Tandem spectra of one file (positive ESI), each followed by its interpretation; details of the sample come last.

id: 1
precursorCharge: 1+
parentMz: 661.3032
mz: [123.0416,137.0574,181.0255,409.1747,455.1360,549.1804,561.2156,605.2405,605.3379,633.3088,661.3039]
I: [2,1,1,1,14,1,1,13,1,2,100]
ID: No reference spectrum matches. No confident formula. Losses from the precursor: CO to 633.3088, C4H8 to 605.2405. RT 10.8 min.

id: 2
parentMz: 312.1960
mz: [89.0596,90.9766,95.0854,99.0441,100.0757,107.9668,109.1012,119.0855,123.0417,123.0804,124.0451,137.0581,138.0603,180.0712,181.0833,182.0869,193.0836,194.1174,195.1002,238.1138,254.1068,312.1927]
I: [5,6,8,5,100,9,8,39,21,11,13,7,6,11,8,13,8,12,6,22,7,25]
annotation: [null,null,"C7H11+","C5H7O2+","C5H10NO+",null,"C8H13+","C9H11+",null,null,null,null,null,null,null,null,null,"C11H16NO2+",null,null,null,"C20H26NO2+ (precursor)"]
ID: Ion C20H26NO2+, likely [M+H]+ of C20H25NO2; structure open. RT 10.8 min.

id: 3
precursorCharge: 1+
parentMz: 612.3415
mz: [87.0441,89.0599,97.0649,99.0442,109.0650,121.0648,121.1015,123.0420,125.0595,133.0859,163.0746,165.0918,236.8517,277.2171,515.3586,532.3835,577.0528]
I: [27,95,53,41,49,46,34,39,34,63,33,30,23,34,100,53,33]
annotation: ["C4H7O2+","C4H9O2+","C6H9O+","C5H7O2+","C7H9O+","C8H9O+","C9H13+",null,"C7H9O2+","C6H13O3+","C10H11O2+","C10H13O2+",null,"C18H29O2+","C28H51O8+","C28H54NO8+",null]
ID: Ion formula C28H54NO11S+; adduct and structure open. Class: Benzene and substituted derivatives. This scan alone may not settle the call. RT 10.2 min.

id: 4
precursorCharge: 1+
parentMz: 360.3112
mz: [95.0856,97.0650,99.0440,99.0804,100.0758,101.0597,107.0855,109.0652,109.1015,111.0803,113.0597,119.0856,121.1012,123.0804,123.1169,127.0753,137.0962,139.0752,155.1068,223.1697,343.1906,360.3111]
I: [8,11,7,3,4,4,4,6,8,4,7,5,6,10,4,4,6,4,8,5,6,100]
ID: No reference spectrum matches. Candidate ion formulas, none certain: C20H42NO4+ 0.84. Assuming C20H42NO4+: assigned ions: 155.1068 C9H15O2+, 139.0752 C8H11O2+, 137.0962 C9H13O+, 127.0753 C7H11O2+, 123.1169 C9H15+, 121.1012 C9H13+, 119.0856 C9H11+, 113.0597 C6H9O2+, 111.0803 C7H11O+, 109.1015 C8H13+, 109.0652 C7H9O+, 107.0855 C8H11+, 101.0597 C5H9O2+, 99.0804 C6H11O+, 99.0440 C5H7O2+, 97.0650 C6H9O+, 95.0856 C7H11+. RT 9.7 min.

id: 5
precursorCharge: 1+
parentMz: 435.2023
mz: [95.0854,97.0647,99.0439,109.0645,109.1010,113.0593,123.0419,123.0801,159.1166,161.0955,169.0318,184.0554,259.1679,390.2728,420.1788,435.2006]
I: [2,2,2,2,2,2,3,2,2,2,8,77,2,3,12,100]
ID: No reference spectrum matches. No confident formula. RT 9.8 min.

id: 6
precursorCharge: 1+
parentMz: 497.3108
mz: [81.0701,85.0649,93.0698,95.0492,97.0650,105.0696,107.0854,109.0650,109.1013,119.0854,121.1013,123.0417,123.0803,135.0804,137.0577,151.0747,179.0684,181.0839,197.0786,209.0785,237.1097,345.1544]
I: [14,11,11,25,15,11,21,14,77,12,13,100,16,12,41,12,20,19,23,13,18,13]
annotation: ["C6H9+","C5H9O+","C7H9+","C6H7O+","C6H9O+","C8H9+","C8H11+","C7H9O+","C8H13+","C9H11+","C9H13+",null,null,"C9H11O+",null,"C9H11O2+",null,null,null,null,null,"C16H25O8+"]
ID: Best ion formula, uncertain: C27H45O8+. RT 9.7 min.

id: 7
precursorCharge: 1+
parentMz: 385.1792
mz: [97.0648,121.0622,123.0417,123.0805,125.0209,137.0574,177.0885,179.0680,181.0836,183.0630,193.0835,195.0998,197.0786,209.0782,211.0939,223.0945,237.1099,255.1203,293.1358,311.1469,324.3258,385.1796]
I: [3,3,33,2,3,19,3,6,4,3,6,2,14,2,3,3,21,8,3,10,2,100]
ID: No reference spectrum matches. No confident formula. Small ions: 97.0648 C6H9O+. RT 11.7 min.

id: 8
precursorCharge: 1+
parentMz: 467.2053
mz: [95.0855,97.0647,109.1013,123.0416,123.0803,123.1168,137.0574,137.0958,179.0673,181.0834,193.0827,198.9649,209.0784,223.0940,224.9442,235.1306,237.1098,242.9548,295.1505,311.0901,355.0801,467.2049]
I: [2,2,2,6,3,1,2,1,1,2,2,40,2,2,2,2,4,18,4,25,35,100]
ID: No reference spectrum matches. No confident formula. Small ions: 109.1013 C8H13+. RT 11.2 min.

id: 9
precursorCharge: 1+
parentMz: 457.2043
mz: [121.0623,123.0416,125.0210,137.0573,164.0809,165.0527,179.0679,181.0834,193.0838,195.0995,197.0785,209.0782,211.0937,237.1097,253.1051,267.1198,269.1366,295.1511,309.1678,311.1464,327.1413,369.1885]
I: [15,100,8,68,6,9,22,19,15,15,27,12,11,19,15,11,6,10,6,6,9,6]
annotation: ["C6H10NaO+","C5H8NaO2+","C4H6NaO3+","C6H10NaO2+",null,"C7H10NaO3+","C8H12NaO3+","C8H14NaO3+","C9H14NaO3+","C9H16NaO3+","C8H14NaO4+","C9H14NaO4+","C9H16NaO4+","C11H18NaO4+","C11H18NaO5+","C12H20NaO5+","C12H22NaO5+","C14H24NaO5+","C15H26NaO5+","C14H24NaO6+","C14H24NaO7+","C17H30NaO7+"]
ID: Ion C20H34NaO10+, likely [M+Na]+ of C20H34O10; structure open. RT 11.9 min.

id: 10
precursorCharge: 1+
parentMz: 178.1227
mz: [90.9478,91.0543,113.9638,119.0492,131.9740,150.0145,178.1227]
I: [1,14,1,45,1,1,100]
annotation: [null,"C7H7+",null,"C8H7O+",null,null,"C11H16NO+ (precursor)"]
ID: [M]+ of C11H16NO; best candidate, uncertain: trimethyl(phenacyl)azanium, C[N+](C)(C)CC(=O)c1ccccc1. RT 14.6 min.
Candidates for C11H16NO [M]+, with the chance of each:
  trimethyl(phenacyl)azanium, C[N+](C)(C)CC(=O)c1ccccc1, p=0.50
  other, p=0.50

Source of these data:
Source given for the study: environmental samples
Mass spectrometer: Q Exactive
Setting: dark incubation experiment
Material: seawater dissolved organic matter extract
Time: initial
Extract: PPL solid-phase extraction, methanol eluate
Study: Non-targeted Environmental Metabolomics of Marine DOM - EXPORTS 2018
